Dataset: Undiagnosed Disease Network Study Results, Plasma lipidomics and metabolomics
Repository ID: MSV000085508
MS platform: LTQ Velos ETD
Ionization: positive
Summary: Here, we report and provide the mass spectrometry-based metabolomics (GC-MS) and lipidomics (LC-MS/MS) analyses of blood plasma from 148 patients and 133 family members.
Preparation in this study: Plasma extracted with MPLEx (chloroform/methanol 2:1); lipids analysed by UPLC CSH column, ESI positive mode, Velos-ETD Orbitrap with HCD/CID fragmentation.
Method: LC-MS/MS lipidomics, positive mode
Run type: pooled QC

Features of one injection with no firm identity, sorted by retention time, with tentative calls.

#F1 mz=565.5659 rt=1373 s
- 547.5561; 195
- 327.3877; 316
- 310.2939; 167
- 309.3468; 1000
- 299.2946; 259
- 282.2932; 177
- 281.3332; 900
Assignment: Ion formula C36H73N2O2+; adduct and structure open. A better scan would help confirm this. Some main peaks are unassigned, so the spectrum may be mixed.

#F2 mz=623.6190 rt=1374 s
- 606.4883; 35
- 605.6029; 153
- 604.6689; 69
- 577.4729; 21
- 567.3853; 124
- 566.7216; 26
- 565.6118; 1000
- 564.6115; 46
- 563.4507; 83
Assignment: Likely inorganic or metal-containing ion. A better scan would help confirm this. (p = 0.78)

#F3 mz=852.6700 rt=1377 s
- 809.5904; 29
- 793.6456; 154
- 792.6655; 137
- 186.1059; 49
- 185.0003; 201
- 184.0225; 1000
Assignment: Best ion formula, uncertain: C50H93NO7P+. What was isolated is the M+2 isotope of that ion.

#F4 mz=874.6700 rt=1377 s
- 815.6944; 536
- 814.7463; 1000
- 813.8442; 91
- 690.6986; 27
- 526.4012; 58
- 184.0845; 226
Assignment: Best ion formula, uncertain: C52H93NO7P+. A better scan would help confirm this.

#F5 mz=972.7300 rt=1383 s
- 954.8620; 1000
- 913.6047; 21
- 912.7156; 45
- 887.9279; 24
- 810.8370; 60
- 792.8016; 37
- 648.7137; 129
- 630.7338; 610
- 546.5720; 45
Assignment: Best ion formula, uncertain: C54H102NO13+. A better scan would help confirm this.

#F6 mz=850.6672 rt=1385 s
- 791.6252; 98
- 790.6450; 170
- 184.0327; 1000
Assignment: Ion formula C50H93NO7P+; adduct and structure open. A better scan would help confirm this.

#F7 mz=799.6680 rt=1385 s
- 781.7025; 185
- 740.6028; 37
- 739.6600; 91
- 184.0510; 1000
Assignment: Ion C46H92N2O6P+, likely [M+H]+ of C46H91N2O6P; structure open. A better scan would help confirm this. (p = 0.74).
Fragment ions: 184.0510 C12H8O2+•

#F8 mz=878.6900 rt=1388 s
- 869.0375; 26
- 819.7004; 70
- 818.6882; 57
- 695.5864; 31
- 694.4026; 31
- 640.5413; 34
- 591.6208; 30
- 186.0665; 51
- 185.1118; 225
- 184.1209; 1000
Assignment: Best ion formula, uncertain: C52H95NO7P+. What was isolated is the M+2 isotope of that ion.

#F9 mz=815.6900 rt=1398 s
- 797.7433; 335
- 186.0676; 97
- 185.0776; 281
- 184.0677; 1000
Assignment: Best ion formula, uncertain: C47H94N2O6P+. What was isolated is the M+2 isotope of that ion.

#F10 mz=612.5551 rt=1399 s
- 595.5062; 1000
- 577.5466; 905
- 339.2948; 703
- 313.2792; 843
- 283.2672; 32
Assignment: Best ion formula, uncertain: C37H74NO5+. A better scan would help confirm this.

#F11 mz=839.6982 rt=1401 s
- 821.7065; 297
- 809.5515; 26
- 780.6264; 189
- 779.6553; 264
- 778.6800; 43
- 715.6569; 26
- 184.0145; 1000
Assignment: Likely the lipid SM 44:3;O2 (C49H95N2O6P, [M+H]+). A better scan would help confirm this. (p = 0.74).
Fragment ions: 780.6264 C46H87NO6P+; 779.6553 C47H90NO5P+•

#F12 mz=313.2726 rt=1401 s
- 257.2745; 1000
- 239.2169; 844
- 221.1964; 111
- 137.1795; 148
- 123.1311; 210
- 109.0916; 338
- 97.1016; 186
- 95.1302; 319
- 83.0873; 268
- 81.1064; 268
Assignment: Ion formula C19H37O3+; adduct and structure open. A better scan would help confirm this.

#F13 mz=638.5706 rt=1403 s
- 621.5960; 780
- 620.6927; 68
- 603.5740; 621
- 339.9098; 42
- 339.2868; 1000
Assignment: Ion formula C39H76NO5+; adduct and structure open. A better scan would help confirm this. Some main peaks are unassigned, so the spectrum may be mixed.

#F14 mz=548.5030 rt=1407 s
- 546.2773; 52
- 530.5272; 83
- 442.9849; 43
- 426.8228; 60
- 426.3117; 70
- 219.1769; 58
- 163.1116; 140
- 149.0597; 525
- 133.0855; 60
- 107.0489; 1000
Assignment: [M+NH4]+ of C35H62O3; probably Irganox 1076, CCCCCCCCCCCCCCCCCCOC(=O)CCc1cc(C(C)(C)C)c(O)c(C(C)(C)C)c1 or a near isomer. Likely class: Fatty Acyls. (p = 0.77).
Ranked candidates for C35H62O3 [M+NH4]+: 0.77 Irganox 1076, CCCCCCCCCCCCCCCCCCOC(=O)CCc1cc(C(C)(C)C)c(O)c(C(C)(C)C)c1; 0.23 something else
Fragment ions: 163.1116 C11H15O+; 149.0597 C9H9O2+; 107.0489 C7H7O+

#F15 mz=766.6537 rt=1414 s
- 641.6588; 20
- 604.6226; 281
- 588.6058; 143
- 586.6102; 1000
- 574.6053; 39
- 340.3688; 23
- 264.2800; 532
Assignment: Ion formula C46H88NO7+; adduct and structure open. A better scan would help confirm this.

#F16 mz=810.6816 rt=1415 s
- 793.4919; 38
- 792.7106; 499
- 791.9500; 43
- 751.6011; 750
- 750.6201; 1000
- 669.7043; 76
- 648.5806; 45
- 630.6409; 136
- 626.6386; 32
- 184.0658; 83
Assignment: Best ion formula, uncertain: C48H92NO8+. A better scan would help confirm this.

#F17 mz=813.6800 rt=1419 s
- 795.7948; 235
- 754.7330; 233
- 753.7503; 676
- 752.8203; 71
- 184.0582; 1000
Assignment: Best ion formula, uncertain: C47H94N2O6P+. A better scan would help confirm this. Some main peaks are unassigned, so the spectrum may be mixed.

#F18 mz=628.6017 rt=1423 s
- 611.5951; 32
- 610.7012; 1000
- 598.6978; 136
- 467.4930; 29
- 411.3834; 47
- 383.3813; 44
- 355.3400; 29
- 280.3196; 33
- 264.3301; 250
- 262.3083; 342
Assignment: Likely inorganic or metal-containing ion. (p = 0.80)

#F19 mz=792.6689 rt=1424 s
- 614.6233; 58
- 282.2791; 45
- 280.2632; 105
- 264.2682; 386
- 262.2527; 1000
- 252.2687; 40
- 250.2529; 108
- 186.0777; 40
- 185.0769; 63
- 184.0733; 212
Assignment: A weak lead: HexCer 42:2;O2, C48H91NO8, [M+H-H2O]+. (p = 0.61).
Fragment ions: 614.6233 C42H80NO+; 282.2791 C18H36NO+; 280.2632 C18H34NO+; 264.2682 C18H34N+; 262.2527 C18H32N+; 250.2529 C17H32N+; 184.0733 C9H12O4+•

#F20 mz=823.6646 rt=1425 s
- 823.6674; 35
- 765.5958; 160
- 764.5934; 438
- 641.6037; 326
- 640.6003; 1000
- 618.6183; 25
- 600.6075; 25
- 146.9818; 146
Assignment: Ion C46H93N2NaO6P+, likely [M+Na]+ of C46H93N2O6P; structure open. Likely class: Sphingolipids. (p = 0.90).
Fragment ions: 823.6674 C46H93N2NaO6P+ (precursor); 764.5934 C43H84NNaO6P+; 146.9818 C2H5NaO4P+

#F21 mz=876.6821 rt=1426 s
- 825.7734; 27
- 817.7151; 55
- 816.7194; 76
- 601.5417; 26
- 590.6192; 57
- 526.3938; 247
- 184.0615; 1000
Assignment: Best ion formula, uncertain: C52H95NO7P+. A better scan would help confirm this.

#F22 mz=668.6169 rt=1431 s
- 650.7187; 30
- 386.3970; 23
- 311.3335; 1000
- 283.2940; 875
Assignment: Ion formula C41H82NO5+; adduct and structure open. A better scan would help confirm this.

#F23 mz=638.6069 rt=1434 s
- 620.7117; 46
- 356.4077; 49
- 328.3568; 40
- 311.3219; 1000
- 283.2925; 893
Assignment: Best ion formula, uncertain: C40H80NO4+. A better scan would help confirm this. Some main peaks are unassigned, so the spectrum may be mixed.

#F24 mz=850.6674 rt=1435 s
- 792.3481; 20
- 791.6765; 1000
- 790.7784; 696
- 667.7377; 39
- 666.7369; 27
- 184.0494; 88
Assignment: Ion formula C50H93NO7P+; adduct and structure open. A better scan would help confirm this.

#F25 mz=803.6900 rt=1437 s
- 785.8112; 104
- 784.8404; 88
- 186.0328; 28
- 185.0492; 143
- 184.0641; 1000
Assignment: Best ion formula, uncertain: C46H94N2O6P+. What was isolated is the M+2 isotope of that ion. (p = 0.62)

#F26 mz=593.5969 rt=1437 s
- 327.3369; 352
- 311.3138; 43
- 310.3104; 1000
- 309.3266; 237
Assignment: [M+H]+ of C38H76N2O2; probably CCCCCCCCCCCCCCCCCC(=O)NCCNC(=O)CCCCCCCCCCCCCCCCC or a near isomer. Likely class: Fatty Acyls. (p = 0.75).
Ranked candidates for C38H76N2O2 [M+H]+: 0.75 CCCCCCCCCCCCCCCCCC(=O)NCCNC(=O)CCCCCCCCCCCCCCCCC; 0.25 something else
Fragment ions: 327.3369 C20H43N2O+; 310.3104 C20H40NO+; 309.3266 C20H41N2+

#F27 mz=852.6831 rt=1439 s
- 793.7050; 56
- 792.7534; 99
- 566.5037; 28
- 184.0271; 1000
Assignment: Best ion formula, uncertain: C50H95NO7P+.

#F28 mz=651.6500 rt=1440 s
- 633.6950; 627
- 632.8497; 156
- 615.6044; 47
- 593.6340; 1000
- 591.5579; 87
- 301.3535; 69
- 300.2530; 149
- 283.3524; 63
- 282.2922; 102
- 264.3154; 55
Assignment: Likely inorganic or metal-containing ion. A better scan would help confirm this. (p = 0.78)

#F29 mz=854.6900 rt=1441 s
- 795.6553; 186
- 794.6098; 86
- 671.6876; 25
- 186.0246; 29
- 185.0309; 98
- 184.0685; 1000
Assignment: Best ion formula, uncertain: C50H95NO7P+. What was isolated is the M+2 isotope of that ion.

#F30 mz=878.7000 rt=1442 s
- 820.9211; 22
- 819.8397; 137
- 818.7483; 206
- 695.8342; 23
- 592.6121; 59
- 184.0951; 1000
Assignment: Best ion formula, uncertain: C52H97NO7P+. A better scan would help confirm this.

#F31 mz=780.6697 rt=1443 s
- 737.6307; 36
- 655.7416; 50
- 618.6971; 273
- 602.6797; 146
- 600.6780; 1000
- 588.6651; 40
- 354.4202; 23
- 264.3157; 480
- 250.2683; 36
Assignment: Ion formula C47H90NO7+; adduct and structure open. A better scan would help confirm this.

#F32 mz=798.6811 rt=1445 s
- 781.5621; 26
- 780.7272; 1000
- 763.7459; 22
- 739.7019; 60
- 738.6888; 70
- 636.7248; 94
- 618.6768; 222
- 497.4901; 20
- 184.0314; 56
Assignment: Ion formula C47H92NO8+; adduct and structure open. A better scan would help confirm this.

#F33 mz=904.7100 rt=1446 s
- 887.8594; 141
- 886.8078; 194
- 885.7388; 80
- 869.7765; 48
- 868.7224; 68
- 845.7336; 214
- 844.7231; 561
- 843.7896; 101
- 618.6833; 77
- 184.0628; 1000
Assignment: Best ion formula, uncertain: C54H99NO7P+. A better scan would help confirm this.

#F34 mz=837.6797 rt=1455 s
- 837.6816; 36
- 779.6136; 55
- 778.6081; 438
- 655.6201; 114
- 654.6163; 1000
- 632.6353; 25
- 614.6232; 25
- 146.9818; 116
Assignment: Likely the lipid SM 42:1;O2 (C47H95N2O6P, [M+Na]+). (p = 0.82).
Fragment ions: 837.6816 C47H95N2NaO6P+ (precursor); 778.6081 C44H86NNaO6P+; 146.9818 C2H5NaO4P+
